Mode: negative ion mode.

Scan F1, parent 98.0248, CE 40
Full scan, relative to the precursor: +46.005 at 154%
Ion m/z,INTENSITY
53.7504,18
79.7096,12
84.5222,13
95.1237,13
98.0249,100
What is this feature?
Ion formula probably C4H4NO2-. This ion alone may not settle the call. Observed at 3.1 min.

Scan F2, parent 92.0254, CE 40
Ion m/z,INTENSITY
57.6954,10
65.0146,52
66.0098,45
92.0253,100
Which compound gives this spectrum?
Ion C4H2N3-, likely [M-H]- of C4H3N3; structure open. The spectrum may be mixed. Observed at 3.1 min.
Annotated peaks: m/z 65.0146 C3HN2- loss of HCN | m/z 92.0253 C4H2N3- precursor

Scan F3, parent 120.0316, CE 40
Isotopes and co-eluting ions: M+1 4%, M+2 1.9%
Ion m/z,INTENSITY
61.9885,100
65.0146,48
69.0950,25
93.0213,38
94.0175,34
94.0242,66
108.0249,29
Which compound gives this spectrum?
Ion formula probably C4H2N5-. Some main peaks are unassigned, so the spectrum may be mixed. Observed at 3.1 min.

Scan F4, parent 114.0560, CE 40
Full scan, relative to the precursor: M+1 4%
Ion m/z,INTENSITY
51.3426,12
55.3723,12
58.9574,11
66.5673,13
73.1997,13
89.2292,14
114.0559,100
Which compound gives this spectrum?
Composition C5H8NO2-; not identified further. A better scan would help confirm this. Observed at 3.0 min.

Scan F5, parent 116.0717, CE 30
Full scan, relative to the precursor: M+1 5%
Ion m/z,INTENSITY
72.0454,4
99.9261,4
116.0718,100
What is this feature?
Composition C5H10NO2-; not identified further. A better scan would help confirm this. Observed at 3.1 min.

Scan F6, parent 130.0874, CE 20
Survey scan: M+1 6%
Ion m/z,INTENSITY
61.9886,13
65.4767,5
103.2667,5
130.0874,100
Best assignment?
Ion formula probably C6H12NO2-. A better scan would help confirm this. Observed at 3.2 min.

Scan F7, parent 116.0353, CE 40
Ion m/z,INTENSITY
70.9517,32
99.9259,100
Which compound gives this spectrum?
Ion formula probably C4H6NO3-. A better scan would help confirm this. The spectrum may be mixed. Observed at 3.0 min.

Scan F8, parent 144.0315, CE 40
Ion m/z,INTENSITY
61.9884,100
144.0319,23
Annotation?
Ion formula probably C6H2N5-. Some main peaks are unassigned, so the spectrum may be mixed. The spectrum may be mixed. Observed at 2.8 min.

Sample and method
Instrument: Thermo Orbitrap Exploris 120
Preparation in this study: 25 mg colon homogenized in 80% methanol, extracted at -20°C, dried, reconstituted; HILIC (Atlantis BEH Z-HILIC) LC-MS on Orbitrap Exploris 120, negative ESI, m/z 70-1050; pooled QC.
Run type: pooled QC
Method: QC scan range m/z 70-160
Sample: material: Colon; chromatography: HILIC; Atlantis Premier BEH Z-HILIC Column (2.1 × 100 mm, 1.7 μm)
Project: Untargeted metabolomics of the colon tissues from TIGARf/f mice and TIGARf/fVil1-Cre mice
